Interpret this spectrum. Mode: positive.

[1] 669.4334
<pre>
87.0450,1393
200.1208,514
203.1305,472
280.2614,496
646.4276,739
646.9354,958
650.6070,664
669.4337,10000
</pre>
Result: Ion formula probably C40H61O8+. A better scan would help confirm this. Retention 569 s.

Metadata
Organism or sample type: Mus musculus
Acquired on: maXis
Study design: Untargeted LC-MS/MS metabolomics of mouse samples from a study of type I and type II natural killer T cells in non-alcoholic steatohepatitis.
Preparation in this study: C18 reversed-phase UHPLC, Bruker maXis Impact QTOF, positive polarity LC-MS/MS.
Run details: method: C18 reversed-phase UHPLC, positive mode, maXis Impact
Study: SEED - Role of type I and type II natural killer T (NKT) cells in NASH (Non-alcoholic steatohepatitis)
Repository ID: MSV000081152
